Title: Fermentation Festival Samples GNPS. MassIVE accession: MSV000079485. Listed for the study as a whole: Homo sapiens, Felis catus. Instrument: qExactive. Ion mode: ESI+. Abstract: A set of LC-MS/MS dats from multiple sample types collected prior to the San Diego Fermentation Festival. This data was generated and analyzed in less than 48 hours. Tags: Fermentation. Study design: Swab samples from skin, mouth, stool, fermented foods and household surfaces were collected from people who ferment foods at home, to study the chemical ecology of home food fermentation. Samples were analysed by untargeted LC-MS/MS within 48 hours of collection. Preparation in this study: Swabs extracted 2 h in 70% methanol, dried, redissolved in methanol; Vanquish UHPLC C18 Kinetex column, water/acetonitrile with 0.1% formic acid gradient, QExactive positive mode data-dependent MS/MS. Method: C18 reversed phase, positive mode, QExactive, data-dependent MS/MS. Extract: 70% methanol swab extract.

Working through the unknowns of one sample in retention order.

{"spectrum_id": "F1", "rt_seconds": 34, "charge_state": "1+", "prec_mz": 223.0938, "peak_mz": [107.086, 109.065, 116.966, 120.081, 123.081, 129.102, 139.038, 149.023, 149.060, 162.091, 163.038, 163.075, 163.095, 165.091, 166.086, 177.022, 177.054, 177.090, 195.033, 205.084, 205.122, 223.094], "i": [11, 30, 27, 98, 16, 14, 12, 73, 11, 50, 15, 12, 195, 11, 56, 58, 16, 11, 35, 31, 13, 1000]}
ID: Low-mass fragments fit 129.102 C6H13N2O+, 123.081 C8H11O+, 120.081 C8H10N+, 109.065 C7H9O+, 107.086 C8H11+. Commonly read as 120.081 (phenylalanine immonium), though other structures fit. No confident formula. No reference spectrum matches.

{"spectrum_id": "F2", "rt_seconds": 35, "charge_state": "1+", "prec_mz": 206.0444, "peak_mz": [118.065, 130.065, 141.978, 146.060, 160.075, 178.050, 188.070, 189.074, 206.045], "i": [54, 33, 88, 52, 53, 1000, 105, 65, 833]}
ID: Low-mass fragments fit 118.065 C8H8N+. No confident formula. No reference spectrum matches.

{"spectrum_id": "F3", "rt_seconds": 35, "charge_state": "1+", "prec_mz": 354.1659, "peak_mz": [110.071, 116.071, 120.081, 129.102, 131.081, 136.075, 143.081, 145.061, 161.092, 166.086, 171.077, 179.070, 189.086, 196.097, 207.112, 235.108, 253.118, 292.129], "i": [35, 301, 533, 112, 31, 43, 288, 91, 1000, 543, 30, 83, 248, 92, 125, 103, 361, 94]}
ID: Low-mass fragments fit 161.092 C6H13N2O3+, 145.061 C5H9N2O3+, 143.081 C6H11N2O2+, 129.102 C6H13N2O+, 120.081 C8H10N+, 116.071 C5H10NO2+. Commonly read as 120.081 (phenylalanine immonium), though other structures fit. No confident formula. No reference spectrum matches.

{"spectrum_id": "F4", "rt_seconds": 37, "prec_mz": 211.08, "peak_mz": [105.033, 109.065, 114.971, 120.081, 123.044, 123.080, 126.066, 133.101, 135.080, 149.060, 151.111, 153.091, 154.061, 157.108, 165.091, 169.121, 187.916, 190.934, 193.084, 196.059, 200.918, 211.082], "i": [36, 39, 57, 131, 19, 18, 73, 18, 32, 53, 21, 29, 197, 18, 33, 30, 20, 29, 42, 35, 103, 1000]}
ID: Low-mass fragments fit 151.111 C10H15O+, 135.080 C9H11O+, 133.101 C10H13+, 123.044 C7H7O2+, 109.065 C7H9O+. No confident formula. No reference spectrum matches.

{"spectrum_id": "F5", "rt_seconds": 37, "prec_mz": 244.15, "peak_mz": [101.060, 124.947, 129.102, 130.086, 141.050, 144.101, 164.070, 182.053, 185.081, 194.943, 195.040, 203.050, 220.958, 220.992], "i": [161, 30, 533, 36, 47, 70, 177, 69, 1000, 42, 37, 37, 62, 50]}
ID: No confident formula. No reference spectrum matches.

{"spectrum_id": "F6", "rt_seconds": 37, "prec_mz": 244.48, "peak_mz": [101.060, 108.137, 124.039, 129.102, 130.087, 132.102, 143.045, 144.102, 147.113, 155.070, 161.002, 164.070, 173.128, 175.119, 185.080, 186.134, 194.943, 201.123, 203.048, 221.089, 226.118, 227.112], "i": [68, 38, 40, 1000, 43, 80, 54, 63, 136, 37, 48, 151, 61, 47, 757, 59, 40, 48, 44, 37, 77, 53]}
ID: No confident formula. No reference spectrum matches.

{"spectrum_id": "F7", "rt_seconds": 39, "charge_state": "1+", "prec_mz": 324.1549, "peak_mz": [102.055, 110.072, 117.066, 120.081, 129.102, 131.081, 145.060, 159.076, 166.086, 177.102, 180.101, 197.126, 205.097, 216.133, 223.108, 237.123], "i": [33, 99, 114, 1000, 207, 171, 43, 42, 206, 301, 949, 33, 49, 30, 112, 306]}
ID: Low-mass fragments fit 131.081 C5H11N2O2+, 129.102 C6H13N2O+, 120.081 C8H10N+, 117.066 C4H9N2O2+. Commonly read as 120.081 (phenylalanine immonium), though other structures fit. No confident formula. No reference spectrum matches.

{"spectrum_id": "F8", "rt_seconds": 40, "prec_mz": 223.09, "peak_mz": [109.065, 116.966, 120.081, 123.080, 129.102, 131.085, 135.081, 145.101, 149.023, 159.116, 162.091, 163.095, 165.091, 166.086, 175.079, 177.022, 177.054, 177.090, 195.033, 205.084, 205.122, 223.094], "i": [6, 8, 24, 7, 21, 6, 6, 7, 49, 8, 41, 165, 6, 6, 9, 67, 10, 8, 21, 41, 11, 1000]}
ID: Low-mass fragments fit 120.081 C8H10N+. No confident formula. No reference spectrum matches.
